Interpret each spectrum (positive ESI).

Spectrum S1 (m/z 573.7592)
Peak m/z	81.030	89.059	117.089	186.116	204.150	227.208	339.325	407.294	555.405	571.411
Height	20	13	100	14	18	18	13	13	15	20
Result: Small ions: 89.059 C4H9O2+. Observed at 9.1 min.

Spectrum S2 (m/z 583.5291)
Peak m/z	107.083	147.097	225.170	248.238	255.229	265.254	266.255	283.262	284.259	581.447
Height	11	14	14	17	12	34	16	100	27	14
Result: Tentative composition C36H71O5+. Observed at 9.6 min.

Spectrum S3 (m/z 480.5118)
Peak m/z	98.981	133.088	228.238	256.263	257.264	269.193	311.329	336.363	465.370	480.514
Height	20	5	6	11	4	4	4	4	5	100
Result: Tentative composition C32H66NO+. A better scan would help confirm this. Observed at 9.4 min.

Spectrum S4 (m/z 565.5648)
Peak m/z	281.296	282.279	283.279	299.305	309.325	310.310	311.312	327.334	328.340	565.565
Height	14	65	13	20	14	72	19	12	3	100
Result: [M+H]+ of C36H72N2O2; probably N-[2-(hexadecanoylamino)ethyl]octadecanamide, CCCCCCCCCCCCCCCCCC(=O)NCCNC(=O)CCCCCCCCCCCCCCC or a near isomer. Observed at 9.0 min.
Structure candidates for C36H72N2O2 [M+H]+, most likely first: N-[2-(hexadecanoylamino)ethyl]octadecanamide, CCCCCCCCCCCCCCCCCC(=O)NCCNC(=O)CCCCCCCCCCCCCCC 73%; none of these 27%
Annotated peaks: 565.565 = C36H73N2O2+ (precursor); 310.310 = C20H40NO+; 309.325 = C20H41N2+; 299.305 = C18H39N2O+; 282.279 = C18H36NO+; 281.296 = C18H37N2+

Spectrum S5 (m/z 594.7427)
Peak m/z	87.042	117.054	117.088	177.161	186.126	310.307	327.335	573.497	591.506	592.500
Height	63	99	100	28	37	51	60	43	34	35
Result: Small ions: 117.054 C5H9O3+. Observed at 8.8 min.

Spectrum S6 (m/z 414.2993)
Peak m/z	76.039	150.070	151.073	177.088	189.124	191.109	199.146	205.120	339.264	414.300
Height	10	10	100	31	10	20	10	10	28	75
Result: Composition C26H40NO3+; not identified further. A better scan would help confirm this. Much of the strong signal is not assigned to this ion. Observed at 9.4 min.

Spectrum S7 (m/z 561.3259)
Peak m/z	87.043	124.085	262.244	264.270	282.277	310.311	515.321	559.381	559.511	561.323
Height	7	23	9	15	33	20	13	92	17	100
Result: Mass differences fit CH2O2 to 515.321. Small ions: 87.043 C4H7O2+. Observed at 9.4 min.

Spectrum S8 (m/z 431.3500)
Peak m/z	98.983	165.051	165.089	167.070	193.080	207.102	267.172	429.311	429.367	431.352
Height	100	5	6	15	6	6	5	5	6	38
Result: Tentative composition C28H47O3+. A better scan would help confirm this. Much of the strong signal is not assigned to this ion. Observed at 9.2 min.

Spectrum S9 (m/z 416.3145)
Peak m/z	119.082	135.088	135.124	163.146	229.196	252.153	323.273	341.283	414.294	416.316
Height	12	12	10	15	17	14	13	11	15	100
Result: Tentative composition C26H42NO3+. Observed at 9.8 min.

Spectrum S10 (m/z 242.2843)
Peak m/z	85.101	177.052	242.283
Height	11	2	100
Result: Composition C16H36N+; not identified further. A better scan would help confirm this. Observed at 9.1 min.
Annotated peaks: 242.283 = C16H36N+ (precursor); 85.101 = C6H13+

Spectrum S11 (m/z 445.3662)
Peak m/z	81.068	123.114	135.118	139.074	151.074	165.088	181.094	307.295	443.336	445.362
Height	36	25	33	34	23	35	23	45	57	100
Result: No confident match or formula. Observed at 9.0 min.

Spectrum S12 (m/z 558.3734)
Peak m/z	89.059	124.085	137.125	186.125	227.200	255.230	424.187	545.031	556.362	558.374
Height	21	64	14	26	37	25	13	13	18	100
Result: Small ions: 89.059 C4H9O2+. Observed at 9.1 min.

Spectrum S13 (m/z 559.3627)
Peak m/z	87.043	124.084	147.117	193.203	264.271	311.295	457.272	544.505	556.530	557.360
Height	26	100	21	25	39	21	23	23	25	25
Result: Tentative composition C33H51O7+. Observed at 9.5 min.

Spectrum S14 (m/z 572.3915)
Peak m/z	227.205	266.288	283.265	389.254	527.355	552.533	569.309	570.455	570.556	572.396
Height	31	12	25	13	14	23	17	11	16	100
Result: Not annotated. Observed at 9.6 min.

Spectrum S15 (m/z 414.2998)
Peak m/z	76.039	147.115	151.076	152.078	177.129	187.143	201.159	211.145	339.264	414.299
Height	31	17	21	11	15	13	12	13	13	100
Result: Composition C26H40NO3+; not identified further. Observed at 9.1 min.

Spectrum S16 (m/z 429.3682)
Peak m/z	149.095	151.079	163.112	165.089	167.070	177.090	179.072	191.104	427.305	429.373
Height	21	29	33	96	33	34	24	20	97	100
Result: Small ions: 163.112 C11H15O+. Observed at 9.2 min.

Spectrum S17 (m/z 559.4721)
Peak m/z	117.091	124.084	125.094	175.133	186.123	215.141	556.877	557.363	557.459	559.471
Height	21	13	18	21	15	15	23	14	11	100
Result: Tentative composition C36H63O4+. A better scan would help confirm this. Observed at 8.9 min.

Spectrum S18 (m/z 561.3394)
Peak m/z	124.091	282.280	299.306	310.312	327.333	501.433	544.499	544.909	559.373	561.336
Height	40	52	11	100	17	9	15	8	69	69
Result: No confident match or formula. Observed at 9.3 min.

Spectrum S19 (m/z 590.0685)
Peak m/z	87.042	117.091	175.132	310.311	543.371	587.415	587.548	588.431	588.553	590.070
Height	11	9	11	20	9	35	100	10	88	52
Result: Likely inorganic or metal-containing ion. A better scan would help confirm this. Observed at 9.1 min.

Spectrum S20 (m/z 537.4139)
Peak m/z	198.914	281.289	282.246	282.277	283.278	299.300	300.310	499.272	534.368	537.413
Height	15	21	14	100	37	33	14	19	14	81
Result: Tentative composition C30H58NaO6+. Another ion of the same compound would help confirm this. Much of the strong signal is not assigned to this ion. Observed at 9.3 min.

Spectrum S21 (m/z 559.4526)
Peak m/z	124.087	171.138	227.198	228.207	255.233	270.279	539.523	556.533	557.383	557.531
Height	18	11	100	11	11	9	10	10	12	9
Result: Tentative composition C32H63O7+. A better scan would help confirm this. Observed at 9.2 min.

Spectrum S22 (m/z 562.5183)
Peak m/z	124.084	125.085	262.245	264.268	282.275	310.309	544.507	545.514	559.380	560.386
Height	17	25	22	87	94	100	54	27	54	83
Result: Ion C36H68NO3+, likely [M+H]+ of C36H67NO3; structure open. Observed at 9.5 min.

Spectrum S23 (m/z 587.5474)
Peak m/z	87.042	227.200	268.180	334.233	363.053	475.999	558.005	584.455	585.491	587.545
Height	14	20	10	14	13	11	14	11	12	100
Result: Tentative composition C36H72N2NaO2+. Another ion of the same compound would help confirm this. Observed at 9.1 min.

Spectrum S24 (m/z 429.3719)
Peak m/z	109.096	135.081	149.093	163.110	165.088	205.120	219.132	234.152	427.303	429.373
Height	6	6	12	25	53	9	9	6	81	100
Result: Tentative composition C29H49O2+. Observed at 9.7 min.

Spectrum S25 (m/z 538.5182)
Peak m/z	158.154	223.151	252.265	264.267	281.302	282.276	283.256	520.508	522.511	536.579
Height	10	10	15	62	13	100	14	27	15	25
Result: Composition C34H68NO3+; not identified further. Much of the strong signal is not assigned to this ion. Observed at 9.9 min.

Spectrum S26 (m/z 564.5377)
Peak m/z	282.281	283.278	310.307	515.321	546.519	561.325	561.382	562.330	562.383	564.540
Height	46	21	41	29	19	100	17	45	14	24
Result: Composition C36H70NO3+; not identified further. A better scan would help confirm this. Much of the strong signal is not assigned to this ion. Observed at 9.7 min.

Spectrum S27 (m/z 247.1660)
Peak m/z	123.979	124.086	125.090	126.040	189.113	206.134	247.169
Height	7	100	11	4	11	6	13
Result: Tentative composition C12H19N6+. A better scan would help confirm this. Observed at 9.6 min.
Annotated peaks: 247.169 = C12H19N6+ (precursor); 189.113 = C10H13N4+ (loss of C2H6N2); 124.086 = C6H10N3+

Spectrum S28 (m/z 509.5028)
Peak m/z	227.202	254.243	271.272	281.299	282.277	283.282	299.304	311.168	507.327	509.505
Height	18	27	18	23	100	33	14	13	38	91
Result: Tentative composition C32H65N2O2+. A better scan would help confirm this. Observed at 9.6 min.
Structure candidates for C32H64N2O2 [M+H]+, most likely first: N-[2-(tetradecanoylamino)ethyl]hexadecanamide, CCCCCCCCCCCCCCCC(=O)NCCNC(=O)CCCCCCCCCCCCC 11%; N-[4-(tetradecanoylamino)butyl]tetradecanamide, CCCCCCCCCCCCCC(=O)NCCCCNC(=O)CCCCCCCCCCCCC 3%; none of these 86%
Annotated peaks: 509.505 = C32H65N2O2+ (precursor); 299.304 = C18H39N2O+; 282.277 = C18H36NO+; 271.272 = C16H35N2O+; 227.202 = C14H27O2+

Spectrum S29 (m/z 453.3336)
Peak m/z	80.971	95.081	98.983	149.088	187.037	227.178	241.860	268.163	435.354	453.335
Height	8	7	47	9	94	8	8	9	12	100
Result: Tentative composition C30H45O3+. A better scan would help confirm this. Much of the strong signal is not assigned to this ion. Observed at 9.2 min.

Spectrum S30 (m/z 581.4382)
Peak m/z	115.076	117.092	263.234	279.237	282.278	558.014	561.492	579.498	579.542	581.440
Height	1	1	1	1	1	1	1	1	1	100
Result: Tentative composition C32H62NaO7+. Another ion of the same compound would help confirm this. Observed at 9.2 min.

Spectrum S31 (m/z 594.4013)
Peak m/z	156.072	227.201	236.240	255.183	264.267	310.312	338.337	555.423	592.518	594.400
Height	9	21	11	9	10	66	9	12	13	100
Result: Unknown. Observed at 9.6 min.

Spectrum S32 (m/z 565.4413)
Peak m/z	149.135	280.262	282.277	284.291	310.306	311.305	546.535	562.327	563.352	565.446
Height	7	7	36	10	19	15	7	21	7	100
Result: Tentative composition C32H62NaO6+. Another ion of the same compound would help confirm this. Observed at 9.7 min.

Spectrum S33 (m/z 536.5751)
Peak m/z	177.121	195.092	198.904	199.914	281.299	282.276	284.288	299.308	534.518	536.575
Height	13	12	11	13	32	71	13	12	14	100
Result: Tentative composition C36H74NO+. A better scan would help confirm this. Observed at 9.4 min.

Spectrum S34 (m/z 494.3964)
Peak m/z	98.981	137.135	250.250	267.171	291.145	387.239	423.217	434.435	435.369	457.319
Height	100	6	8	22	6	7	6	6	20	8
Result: Tentative composition C26H57NO5P+. A better scan would help confirm this. Much of the strong signal is not assigned to this ion. Observed at 8.8 min.

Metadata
Source: Homo sapiens
Acquired on: maXis impact HD
Preparation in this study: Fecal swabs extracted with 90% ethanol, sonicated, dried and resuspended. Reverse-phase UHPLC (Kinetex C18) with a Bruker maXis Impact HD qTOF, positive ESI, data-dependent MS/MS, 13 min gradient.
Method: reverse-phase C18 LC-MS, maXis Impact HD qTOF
Material: stool (fecal swab)
Extract: 90% ethanol-water
Data set: American Gut Phase 1 - Metabolomics
